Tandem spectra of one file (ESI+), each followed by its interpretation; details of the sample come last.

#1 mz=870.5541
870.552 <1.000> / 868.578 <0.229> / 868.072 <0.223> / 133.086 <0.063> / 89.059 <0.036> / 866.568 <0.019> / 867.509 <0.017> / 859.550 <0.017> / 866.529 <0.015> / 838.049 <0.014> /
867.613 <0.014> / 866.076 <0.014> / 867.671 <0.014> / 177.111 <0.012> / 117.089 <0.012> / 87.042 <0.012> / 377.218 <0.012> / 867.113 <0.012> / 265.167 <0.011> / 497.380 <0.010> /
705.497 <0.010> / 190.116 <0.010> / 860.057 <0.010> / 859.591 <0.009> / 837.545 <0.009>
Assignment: Small ions: 133.086 C6H13O3+, 89.059 C4H9O2+. No formula scored well. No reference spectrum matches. Retention time: 7.2 min.

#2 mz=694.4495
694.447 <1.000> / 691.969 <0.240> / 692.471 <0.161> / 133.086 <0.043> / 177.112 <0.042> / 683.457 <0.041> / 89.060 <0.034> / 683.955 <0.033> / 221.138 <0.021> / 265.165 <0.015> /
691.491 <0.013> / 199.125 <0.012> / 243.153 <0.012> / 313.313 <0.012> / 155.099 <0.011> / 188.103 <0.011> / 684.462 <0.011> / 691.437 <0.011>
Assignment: Small ions: 133.086 C6H13O3+, 89.060 C4H9O2+. No formula scored well. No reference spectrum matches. Retention time: 7.4 min.

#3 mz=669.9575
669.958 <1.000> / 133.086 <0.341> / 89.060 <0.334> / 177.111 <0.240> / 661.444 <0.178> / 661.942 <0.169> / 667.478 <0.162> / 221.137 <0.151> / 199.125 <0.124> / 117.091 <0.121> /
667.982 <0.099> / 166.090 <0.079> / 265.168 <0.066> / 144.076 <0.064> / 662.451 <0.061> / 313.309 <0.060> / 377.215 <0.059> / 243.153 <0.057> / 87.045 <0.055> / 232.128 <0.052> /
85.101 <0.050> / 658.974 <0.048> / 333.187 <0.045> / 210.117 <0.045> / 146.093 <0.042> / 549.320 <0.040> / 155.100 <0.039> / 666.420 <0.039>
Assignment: Small ions: 144.076 C5H10N3O2+, 133.086 C6H13O3+, 117.091 C6H13O2+, 89.060 C4H9O2+, 85.101 C6H13+. No formula scored well. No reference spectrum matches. Retention time: 7.4 min.

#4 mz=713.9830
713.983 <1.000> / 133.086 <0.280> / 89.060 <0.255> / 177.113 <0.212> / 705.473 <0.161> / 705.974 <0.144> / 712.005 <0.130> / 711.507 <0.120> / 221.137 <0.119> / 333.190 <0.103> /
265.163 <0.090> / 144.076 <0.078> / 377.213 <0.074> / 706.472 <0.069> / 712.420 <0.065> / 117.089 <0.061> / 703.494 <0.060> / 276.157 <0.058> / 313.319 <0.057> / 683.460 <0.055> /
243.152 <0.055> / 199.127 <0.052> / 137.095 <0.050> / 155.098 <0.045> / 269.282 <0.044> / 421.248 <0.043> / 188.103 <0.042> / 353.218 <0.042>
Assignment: Small ions: 144.076 C5H10N3O2+, 133.086 C6H13O3+. No formula scored well. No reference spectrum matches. Retention time: 7.3 min.

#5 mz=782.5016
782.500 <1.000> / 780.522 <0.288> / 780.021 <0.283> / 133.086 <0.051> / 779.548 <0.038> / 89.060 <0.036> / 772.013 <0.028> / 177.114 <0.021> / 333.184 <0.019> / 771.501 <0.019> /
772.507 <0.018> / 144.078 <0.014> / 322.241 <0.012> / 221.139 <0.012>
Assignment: Small ions: 133.086 C6H13O3+, 89.060 C4H9O2+. No formula scored well. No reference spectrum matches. Retention time: 7.3 min.

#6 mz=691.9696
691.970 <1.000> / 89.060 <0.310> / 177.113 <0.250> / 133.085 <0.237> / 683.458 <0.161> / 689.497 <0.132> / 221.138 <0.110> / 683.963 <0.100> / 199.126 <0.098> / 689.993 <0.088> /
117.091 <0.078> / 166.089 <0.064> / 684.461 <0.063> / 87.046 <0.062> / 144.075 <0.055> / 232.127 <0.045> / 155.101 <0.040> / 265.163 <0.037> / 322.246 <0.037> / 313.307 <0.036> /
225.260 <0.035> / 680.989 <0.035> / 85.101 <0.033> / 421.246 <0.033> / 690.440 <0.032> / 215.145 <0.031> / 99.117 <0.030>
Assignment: Small ions: 117.091 C6H13O2+, 89.060 C4H9O2+, 85.101 C6H13+. No formula scored well. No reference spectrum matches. Retention time: 7.4 min.

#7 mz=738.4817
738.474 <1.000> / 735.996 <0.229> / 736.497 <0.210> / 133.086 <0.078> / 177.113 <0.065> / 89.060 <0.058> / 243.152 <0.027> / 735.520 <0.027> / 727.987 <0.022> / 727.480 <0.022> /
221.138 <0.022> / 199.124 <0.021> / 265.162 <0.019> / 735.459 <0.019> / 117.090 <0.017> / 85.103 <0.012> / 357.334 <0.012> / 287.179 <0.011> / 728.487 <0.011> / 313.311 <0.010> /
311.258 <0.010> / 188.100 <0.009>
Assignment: Small ions: 133.086 C6H13O3+, 89.060 C4H9O2+. No formula scored well. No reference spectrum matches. Retention time: 7.3 min.

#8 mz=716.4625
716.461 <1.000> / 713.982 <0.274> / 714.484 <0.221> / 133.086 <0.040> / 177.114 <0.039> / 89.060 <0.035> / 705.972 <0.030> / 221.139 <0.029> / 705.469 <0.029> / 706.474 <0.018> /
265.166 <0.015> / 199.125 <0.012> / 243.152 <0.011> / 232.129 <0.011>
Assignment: Ion formula probably C34H70NO12S+. A better scan would help confirm this. Retention time: 7.3 min.

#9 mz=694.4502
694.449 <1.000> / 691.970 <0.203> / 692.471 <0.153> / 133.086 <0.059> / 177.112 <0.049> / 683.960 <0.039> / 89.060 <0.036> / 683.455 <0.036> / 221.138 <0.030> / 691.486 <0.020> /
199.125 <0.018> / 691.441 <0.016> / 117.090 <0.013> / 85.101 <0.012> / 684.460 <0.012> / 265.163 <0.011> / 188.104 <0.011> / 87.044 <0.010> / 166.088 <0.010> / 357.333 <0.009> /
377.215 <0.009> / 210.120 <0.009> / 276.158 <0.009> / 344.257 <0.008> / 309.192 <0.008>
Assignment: Small ions: 133.086 C6H13O3+, 87.044 C4H7O2+, 85.101 C6H13+. No formula scored well. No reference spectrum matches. Retention time: 7.3 min.

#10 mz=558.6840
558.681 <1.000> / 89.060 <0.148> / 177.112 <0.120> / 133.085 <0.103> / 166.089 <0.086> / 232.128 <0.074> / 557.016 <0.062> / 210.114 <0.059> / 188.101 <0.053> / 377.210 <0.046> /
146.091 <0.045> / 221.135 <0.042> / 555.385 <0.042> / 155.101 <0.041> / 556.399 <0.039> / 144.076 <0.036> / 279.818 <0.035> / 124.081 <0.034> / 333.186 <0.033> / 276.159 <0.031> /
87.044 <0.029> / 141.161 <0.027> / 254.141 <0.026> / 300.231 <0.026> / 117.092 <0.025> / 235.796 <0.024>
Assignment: Small ions: 144.076 C5H10N3O2+, 89.060 C4H9O2+, 87.044 C4H7O2+. No formula scored well. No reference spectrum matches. Retention time: 7.3 min.

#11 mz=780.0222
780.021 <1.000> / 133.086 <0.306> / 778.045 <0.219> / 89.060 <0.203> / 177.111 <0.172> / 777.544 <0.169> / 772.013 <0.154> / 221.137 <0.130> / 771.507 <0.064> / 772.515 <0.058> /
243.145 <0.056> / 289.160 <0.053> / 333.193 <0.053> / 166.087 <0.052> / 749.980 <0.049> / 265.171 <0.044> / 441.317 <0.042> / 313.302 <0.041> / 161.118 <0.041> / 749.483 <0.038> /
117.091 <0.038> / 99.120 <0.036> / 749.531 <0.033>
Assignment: Small ions: 133.086 C6H13O3+, 117.091 C6H13O2+, 89.060 C4H9O2+. No formula scored well. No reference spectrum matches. Retention time: 7.3 min.

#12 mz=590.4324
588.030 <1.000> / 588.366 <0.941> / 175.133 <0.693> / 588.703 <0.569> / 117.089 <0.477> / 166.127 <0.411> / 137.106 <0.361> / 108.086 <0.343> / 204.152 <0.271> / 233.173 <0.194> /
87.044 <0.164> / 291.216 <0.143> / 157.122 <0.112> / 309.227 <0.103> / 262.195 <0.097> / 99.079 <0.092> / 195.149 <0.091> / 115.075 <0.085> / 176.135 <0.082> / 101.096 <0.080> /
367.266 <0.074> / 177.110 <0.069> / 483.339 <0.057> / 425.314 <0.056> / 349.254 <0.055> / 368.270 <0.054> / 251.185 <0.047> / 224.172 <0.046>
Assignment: Small ions: 157.122 C9H17O2+, 137.106 C8H13N2+, 101.096 C6H13O+, 87.044 C4H7O2+. No formula scored well. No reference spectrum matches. Retention time: 7.3 min.

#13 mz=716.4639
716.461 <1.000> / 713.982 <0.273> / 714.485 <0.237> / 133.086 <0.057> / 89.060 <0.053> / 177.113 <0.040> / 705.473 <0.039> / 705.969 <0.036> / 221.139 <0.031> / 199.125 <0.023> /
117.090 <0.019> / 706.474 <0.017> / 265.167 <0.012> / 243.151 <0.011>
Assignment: Ion formula probably C34H70NO12S+. A better scan would help confirm this. Retention time: 7.3 min.

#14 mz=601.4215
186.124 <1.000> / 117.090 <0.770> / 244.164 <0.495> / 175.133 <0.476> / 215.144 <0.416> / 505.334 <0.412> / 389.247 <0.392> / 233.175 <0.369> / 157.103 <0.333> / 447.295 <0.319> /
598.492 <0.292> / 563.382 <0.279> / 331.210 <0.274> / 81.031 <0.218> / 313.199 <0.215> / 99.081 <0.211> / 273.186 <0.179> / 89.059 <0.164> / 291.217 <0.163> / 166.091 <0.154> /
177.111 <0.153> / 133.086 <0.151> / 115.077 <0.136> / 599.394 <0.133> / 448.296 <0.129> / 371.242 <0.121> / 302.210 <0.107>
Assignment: Small ions: 99.081 C6H11O+, 89.059 C4H9O2+. No formula scored well. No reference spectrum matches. Retention time: 7.3 min.

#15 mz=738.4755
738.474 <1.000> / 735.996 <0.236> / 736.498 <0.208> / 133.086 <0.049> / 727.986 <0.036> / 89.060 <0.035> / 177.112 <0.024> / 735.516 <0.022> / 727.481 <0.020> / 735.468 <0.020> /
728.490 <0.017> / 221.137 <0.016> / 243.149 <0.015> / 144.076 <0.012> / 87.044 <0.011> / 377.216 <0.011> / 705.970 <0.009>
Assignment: Small ions: 144.076 C5H10N3O2+, 133.086 C6H13O3+, 89.060 C4H9O2+. No formula scored well. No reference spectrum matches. Retention time: 7.3 min.
